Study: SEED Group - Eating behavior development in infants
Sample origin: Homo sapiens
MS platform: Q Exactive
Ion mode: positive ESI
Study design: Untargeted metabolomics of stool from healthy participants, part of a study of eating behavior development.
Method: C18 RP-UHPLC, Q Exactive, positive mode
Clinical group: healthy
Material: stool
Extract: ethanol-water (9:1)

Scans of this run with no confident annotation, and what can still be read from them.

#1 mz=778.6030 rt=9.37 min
{171.1382, 310}; {199.1694, 1328} (C12H23O2+); {227.2007, 10000} (C14H27O2+); {228.2033, 620}; {255.2324, 1758} (C16H31O2+); {283.2635, 759} (C18H35O2+)
Ion formula probably C42H84NO11+. This ion alone may not settle the call. Confidence 0.69.

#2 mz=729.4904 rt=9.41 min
{59.0496, 1598} (C3H7O+); {61.9066, 168}; {117.0912, 343} (C6H13O2+); {485.3032, 466}; {487.4412, 235}; {505.7939, 223}; {729.4925, 10000} (precursor)
Likely formula C38H74O10 ([M+K]+, ion C38H74KO10+). This ion alone may not settle the call. Confidence 0.77.

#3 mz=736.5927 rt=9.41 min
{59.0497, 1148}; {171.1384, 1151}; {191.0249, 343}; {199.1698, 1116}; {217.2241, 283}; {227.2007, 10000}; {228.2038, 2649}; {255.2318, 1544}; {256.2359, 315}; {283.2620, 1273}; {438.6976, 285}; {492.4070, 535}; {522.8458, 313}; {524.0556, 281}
Ranked ion formulas (unconfirmed): C40H82NO10+ (60% of fragment height). Under C40H82NO10+: fragment formulas: 283.2620 C18H35O2+, 255.2318 C16H31O2+, 227.2007 C14H27O2+, 199.1698 C12H23O2+, 171.1384 C10H19O2+, 59.0497 C3H7O+.

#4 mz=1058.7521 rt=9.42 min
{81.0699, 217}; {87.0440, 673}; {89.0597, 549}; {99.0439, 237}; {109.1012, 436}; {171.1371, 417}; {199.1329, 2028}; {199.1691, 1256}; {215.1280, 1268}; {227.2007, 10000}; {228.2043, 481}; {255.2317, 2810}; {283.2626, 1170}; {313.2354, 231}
Small ions: 89.0597 C4H9O2+, 87.0440 C4H7O2+.

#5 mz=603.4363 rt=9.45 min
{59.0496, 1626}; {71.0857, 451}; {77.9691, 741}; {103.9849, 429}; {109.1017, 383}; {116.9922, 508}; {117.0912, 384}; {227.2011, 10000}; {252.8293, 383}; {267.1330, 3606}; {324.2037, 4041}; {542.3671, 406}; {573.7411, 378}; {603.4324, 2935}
Small ions: 59.0496 C3H7O+. Ranked ion formulas (unconfirmed): C35H59N2O6+ (75% of fragment height).

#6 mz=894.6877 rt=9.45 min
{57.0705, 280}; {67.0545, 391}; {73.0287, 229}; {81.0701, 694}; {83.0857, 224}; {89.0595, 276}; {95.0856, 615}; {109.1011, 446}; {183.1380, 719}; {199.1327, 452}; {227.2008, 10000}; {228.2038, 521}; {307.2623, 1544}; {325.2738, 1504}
Small ions: 95.0856 C7H11+, 81.0701 C6H9+.

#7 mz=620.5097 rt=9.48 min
{171.1380, 724} (C10H19O2+); {199.1692, 1171} (C12H23O2+); {227.2007, 10000} (C14H27O2+); {228.2040, 632}; {255.2318, 1201} (C16H31O2+); {283.2627, 757} (C18H35O2+)
[M+NH4]+ of C34H66O8; a weak lead is CCCCCCCCCCCCCCCC(=O)OCCOCCOCCOCCOCCOC(=O)CCCCCCC or something close to it. Class: Fatty Acyls. Confidence 0.52.
Possible structures for C34H66O8 [M+NH4]+ (probability): 0.30 CCCCCCCCCCCC(=O)OCCOCCOCCOCCOCCOC(=O)CCCCCCCCCCC; 0.30 CCCCCCCCCCCCCCCC(=O)OCCOCCOCCOCCOCCOC(=O)CCCCCCC; 0.04 CCCCCCCCCCCCCCCC(=O)OCCOCCOCCOCCOCCOC(=O)C(CC)CCCC; 0.36 something else

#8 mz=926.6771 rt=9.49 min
{57.0703, 303}; {73.0287, 343}; {87.0442, 668} (C4H7O2+); {95.0857, 343}; {171.1382, 469} (C10H19O2+); {199.1329, 1976} (C11H19O3+); {199.1693, 1071} (C12H23O2+); {215.1279, 1039} (C11H19O4+); {227.2008, 10000} (C14H27O2+); {228.2042, 530}; {255.2317, 3582} (C16H31O2+); {283.2628, 894} (C18H35O2+); {285.2056, 645} (C16H29O4+); {313.2367, 674} (C18H33O4+)
Ion formula probably C48H96NO15+. Confidence 0.51.
